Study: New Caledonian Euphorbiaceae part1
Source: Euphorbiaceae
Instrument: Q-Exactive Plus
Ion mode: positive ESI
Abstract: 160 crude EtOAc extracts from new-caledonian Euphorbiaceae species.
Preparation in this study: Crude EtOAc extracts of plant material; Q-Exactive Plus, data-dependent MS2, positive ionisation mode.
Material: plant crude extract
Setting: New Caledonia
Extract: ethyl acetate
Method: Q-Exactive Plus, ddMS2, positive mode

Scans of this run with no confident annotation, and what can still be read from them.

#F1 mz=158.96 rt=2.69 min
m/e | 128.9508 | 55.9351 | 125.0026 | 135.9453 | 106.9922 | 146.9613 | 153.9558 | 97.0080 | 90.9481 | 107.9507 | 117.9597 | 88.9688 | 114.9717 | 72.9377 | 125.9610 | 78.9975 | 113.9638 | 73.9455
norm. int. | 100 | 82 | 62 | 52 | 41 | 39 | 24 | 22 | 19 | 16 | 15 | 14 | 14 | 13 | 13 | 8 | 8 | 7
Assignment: Reads as inorganic or metal-containing ion. Confidence 0.80.

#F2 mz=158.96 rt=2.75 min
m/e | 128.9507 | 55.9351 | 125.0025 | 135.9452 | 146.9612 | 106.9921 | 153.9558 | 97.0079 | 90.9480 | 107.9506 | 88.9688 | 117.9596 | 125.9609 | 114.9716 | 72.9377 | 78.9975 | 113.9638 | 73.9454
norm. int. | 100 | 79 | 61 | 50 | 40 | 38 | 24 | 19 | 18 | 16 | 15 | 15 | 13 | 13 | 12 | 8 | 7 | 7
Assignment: Reads as inorganic or metal-containing ion. Confidence 0.80.

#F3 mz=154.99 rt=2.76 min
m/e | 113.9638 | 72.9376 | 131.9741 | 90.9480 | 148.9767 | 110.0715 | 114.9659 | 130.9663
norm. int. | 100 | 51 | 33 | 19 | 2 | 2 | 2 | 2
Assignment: Reads as inorganic or metal-containing ion. Confidence 0.80.

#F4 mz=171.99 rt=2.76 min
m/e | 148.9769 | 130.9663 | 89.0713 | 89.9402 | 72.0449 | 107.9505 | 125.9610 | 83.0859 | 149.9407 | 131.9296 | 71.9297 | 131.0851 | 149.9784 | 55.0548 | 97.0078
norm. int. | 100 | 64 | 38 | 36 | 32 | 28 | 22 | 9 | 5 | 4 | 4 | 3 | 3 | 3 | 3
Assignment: Reads as inorganic or metal-containing ion. Confidence 0.80.

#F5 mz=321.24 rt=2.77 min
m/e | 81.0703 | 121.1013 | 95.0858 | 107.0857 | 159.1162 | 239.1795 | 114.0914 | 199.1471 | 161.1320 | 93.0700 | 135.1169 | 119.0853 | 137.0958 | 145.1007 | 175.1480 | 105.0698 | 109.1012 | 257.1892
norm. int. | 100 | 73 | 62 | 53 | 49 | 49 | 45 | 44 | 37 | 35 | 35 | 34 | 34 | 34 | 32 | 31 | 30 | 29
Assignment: By mass alone: 145.1007 C11H13+, 119.0853 C9H11+, 114.0914 C6H12NO+, 109.1012 C8H13+, 107.0857 C8H11+, 105.0698 C8H9+, 95.0858 C7H11+, 93.0700 C7H9+, 81.0703 C6H9+. No confident formula. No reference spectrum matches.

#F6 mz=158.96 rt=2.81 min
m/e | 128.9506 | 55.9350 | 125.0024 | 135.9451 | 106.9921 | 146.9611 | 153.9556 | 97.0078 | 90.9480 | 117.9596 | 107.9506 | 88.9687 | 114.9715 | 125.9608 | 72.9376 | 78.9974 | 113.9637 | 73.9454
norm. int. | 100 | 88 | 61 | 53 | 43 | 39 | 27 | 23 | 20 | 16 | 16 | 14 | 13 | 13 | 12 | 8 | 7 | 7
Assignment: Reads as inorganic or metal-containing ion. Confidence 0.80.

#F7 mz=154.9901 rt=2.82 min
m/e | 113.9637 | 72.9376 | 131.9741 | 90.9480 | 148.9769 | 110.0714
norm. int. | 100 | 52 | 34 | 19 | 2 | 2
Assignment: Reads as inorganic or metal-containing ion. Confidence 0.80.

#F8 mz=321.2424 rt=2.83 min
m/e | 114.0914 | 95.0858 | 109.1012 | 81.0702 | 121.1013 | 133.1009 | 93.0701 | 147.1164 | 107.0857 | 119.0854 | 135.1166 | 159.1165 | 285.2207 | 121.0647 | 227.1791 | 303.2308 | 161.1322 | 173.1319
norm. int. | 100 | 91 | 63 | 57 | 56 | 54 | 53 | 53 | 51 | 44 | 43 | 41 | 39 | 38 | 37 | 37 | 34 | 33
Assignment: By mass alone: 161.1322 C12H17+, 159.1165 C12H15+, 121.0647 C8H9O+, 119.0854 C9H11+, 114.0914 C6H12NO+, 109.1012 C8H13+, 107.0857 C8H11+, 95.0858 C7H11+, 93.0701 C7H9+, 81.0702 C6H9+. No confident formula. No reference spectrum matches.

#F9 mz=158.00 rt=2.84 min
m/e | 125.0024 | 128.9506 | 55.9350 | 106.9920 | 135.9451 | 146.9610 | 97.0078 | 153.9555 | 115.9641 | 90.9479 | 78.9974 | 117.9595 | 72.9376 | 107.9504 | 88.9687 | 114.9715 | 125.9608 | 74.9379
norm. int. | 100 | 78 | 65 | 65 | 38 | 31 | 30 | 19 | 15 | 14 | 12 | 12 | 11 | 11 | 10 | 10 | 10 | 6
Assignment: Reads as inorganic or metal-containing ion. Confidence 0.80.

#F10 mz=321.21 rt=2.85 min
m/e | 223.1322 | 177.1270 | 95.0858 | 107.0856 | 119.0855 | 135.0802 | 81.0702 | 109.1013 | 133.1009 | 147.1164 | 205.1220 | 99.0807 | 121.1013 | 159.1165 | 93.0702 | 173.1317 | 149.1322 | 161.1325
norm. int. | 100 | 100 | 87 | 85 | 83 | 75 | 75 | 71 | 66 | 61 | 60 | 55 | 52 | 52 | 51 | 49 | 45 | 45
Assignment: By mass alone: 161.1325 C12H17+, 159.1165 C12H15+, 149.1322 C11H17+, 119.0855 C9H11+, 109.1013 C8H13+, 107.0856 C8H11+, 99.0807 C6H11O+, 95.0858 C7H11+, 93.0702 C7H9+, 81.0702 C6H9+. No confident formula. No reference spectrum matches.

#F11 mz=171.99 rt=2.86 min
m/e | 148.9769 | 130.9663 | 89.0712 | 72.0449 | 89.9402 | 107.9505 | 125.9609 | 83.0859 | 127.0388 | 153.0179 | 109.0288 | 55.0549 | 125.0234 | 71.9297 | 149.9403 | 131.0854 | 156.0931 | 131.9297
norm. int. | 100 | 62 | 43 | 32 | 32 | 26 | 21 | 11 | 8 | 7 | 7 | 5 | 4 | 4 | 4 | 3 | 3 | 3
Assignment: Reads as inorganic or metal-containing ion. Confidence 0.80.

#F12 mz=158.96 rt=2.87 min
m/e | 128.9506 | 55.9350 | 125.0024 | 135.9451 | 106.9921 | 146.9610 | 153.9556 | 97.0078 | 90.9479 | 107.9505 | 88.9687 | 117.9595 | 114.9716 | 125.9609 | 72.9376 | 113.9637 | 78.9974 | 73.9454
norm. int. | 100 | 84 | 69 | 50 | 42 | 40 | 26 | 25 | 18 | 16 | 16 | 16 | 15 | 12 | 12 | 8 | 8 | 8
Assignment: Reads as inorganic or metal-containing ion. Confidence 0.80.

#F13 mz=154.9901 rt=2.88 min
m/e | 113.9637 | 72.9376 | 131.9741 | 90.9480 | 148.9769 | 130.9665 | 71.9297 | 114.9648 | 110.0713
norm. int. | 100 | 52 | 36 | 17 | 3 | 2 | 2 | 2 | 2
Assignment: Reads as inorganic or metal-containing ion. Confidence 0.80.

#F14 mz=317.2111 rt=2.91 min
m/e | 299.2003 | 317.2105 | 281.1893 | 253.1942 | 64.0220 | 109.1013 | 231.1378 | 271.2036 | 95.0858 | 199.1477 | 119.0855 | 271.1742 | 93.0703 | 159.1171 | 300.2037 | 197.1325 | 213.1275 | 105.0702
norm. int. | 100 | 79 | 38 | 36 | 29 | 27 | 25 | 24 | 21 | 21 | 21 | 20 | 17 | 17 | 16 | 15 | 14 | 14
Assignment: By mass alone: 159.1171 C12H15+, 119.0855 C9H11+, 109.1013 C8H13+, 105.0702 C8H9+, 95.0858 C7H11+, 93.0703 C7H9+. No confident formula. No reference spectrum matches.

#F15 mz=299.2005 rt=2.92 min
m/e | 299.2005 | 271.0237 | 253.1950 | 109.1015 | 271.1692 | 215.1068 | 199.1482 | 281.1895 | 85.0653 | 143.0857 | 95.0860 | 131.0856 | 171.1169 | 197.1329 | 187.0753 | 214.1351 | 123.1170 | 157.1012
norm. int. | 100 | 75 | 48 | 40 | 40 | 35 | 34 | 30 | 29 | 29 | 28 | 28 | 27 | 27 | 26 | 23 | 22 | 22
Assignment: By mass alone: 171.1169 C13H15+, 157.1012 C12H13+, 143.0857 C11H11+, 131.0856 C10H11+, 109.1015 C8H13+, 95.0860 C7H11+, 85.0653 C5H9O+. No confident formula. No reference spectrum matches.
